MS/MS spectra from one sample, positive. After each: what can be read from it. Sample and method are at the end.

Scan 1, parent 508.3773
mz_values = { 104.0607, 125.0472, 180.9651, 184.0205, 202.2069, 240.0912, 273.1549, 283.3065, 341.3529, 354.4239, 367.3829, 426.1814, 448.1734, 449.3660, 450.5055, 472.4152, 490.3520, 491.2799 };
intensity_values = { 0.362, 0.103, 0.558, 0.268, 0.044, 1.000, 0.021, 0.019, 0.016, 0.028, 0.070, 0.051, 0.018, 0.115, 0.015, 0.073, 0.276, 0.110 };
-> Best ion formula, uncertain: C26H55NO6P+. Retention 9.9 min.

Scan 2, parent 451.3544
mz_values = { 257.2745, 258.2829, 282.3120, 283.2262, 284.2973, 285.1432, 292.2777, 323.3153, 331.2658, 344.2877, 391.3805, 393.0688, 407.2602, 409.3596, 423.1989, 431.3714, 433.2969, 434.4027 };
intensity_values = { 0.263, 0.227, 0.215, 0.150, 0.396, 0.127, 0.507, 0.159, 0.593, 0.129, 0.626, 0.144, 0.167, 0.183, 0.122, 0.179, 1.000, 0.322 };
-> Best ion formula, uncertain: C26H47N2O4+. A better scan would help confirm this. Much of the strong signal is not assigned to this ion. Retention 9.8 min.

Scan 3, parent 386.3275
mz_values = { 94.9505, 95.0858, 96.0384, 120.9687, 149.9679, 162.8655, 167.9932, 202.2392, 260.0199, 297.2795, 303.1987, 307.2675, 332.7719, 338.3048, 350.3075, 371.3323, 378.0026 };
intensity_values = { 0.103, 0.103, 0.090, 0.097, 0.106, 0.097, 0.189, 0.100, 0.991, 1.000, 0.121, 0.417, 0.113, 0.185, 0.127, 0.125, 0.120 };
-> Best ion formula, uncertain: C22H44NO4+. A better scan would help confirm this. Retention 9.6 min.

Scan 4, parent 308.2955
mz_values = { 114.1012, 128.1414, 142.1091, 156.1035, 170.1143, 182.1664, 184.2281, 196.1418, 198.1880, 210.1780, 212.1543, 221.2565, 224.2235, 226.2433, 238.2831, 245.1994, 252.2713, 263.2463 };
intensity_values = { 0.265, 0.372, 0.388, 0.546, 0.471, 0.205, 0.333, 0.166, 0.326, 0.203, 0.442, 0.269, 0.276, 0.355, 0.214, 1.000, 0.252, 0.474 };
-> Best ion formula, uncertain: C20H38NO+. A better scan would help confirm this. Much of the strong signal is not assigned to this ion. Retention 9.8 min.

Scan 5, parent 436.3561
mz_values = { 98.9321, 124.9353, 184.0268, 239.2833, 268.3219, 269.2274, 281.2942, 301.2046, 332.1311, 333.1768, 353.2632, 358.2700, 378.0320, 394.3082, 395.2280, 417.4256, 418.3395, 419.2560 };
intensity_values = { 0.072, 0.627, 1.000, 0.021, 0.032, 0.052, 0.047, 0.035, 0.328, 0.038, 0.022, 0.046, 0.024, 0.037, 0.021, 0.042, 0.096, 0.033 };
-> Best ion formula, uncertain: C23H51NO4P+. A better scan would help confirm this. Retention 9.5 min.

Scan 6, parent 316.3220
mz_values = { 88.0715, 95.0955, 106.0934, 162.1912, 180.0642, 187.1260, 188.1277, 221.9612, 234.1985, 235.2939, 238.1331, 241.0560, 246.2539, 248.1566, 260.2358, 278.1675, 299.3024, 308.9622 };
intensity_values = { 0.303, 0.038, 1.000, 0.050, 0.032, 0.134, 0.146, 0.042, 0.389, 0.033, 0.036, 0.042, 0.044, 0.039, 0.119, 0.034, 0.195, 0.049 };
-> Best ion formula, uncertain: C19H42NO2+. Much of the strong signal is not assigned to this ion. Retention 9.6 min.

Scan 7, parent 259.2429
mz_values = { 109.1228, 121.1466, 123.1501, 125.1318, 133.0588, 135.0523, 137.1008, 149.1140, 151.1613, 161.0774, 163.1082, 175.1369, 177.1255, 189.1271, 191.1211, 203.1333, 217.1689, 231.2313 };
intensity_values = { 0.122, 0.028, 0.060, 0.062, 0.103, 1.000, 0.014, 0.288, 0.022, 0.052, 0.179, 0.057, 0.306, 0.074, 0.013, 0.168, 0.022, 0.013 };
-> The ion is C19H31+. A better scan would help confirm this. Much of the strong signal is not assigned to this ion. Retention 9.6 min.

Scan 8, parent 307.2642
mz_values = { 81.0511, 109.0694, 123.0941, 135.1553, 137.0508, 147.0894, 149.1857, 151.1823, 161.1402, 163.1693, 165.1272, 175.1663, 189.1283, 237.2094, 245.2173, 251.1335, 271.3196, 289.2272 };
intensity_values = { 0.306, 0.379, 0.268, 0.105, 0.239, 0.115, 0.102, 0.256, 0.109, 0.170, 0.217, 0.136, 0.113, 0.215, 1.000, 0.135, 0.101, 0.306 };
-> The ion is C20H35O2+. A better scan would help confirm this. Much of the strong signal is not assigned to this ion. Retention 9.7 min.

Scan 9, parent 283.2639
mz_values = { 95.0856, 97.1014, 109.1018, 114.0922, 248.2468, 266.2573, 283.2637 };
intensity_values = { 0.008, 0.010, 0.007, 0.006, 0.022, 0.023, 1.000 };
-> Best ion formula, uncertain: C18H35O2+. Another ion of the same compound would help confirm this. Retention 9.8 min.

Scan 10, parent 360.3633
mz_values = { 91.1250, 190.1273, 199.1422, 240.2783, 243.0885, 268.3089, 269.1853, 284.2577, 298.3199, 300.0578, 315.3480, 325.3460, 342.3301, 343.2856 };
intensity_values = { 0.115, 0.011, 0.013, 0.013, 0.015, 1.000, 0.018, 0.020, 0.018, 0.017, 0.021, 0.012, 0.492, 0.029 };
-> Best ion formula, uncertain: C25H46N+. Much of the strong signal is not assigned to this ion. Retention 9.5 min.

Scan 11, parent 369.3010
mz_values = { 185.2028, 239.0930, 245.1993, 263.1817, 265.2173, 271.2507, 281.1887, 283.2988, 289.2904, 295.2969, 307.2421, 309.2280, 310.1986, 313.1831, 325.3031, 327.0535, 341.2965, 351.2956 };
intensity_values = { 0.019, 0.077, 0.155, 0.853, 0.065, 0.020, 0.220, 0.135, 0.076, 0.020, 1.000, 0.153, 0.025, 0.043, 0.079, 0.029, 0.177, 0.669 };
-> Best ion formula, uncertain: C22H41O4+. A better scan would help confirm this. Much of the strong signal is not assigned to this ion. Retention 9.7 min.

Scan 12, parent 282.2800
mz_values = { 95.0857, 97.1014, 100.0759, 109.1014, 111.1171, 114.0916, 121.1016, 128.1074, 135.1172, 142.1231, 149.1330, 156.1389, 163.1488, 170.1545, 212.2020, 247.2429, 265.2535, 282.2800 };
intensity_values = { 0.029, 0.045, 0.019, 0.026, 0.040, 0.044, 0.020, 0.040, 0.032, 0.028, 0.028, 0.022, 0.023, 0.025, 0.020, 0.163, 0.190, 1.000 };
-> A weak lead: FA 18:1 amide, C18H35NO, [M+H]+. (p = 0.54). Retention 9.8 min.
Assigned peaks: 95.0857: C7H11+; 97.1014: C7H13+; 100.0759: C5H10NO+; 109.1014: C8H13+; 111.1171: C8H15+; 114.0916: C6H12NO+; 121.1016: C9H13+; 128.1074: C7H14NO+; 135.1172: C10H15+; 142.1231: C8H16NO+; 149.1330: C11H17+; 156.1389: C9H18NO+; 170.1545: C10H20NO+; 212.2020: C13H26NO+ (loss of C5H10); 247.2429: C18H31+ (loss of H2O + NH3); 265.2535: C18H33O+ (loss of NH3); 282.2800: C18H36NO+ precursor

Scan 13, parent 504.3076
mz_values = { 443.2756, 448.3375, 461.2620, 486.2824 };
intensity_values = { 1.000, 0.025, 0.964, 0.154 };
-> Best ion formula, uncertain: C23H48NNaO7P+. A better scan would help confirm this. Retention 9.6 min.

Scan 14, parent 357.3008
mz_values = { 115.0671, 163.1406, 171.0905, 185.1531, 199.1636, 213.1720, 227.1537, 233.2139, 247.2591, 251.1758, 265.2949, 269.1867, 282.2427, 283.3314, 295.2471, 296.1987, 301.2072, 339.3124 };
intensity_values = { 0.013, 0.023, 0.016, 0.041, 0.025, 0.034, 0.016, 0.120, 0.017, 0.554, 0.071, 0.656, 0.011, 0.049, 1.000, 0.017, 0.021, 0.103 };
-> The ion is C21H41O4+. A better scan would help confirm this. Much of the strong signal is not assigned to this ion. Retention 9.9 min.

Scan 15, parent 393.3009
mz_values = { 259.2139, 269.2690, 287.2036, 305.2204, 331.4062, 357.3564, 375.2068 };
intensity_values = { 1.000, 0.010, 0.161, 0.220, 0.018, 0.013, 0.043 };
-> The ion is C24H41O4+. A better scan would help confirm this. Much of the strong signal is not assigned to this ion. Retention 9.9 min.

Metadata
Source: Homo sapiens
Instrument: LTQ Orbitrap Velos
Preparation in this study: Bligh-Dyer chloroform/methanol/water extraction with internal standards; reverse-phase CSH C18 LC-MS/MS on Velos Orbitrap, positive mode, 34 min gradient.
Sample: material: cells; strain: HEK293T-ACE2; treatment: mock infection
Title: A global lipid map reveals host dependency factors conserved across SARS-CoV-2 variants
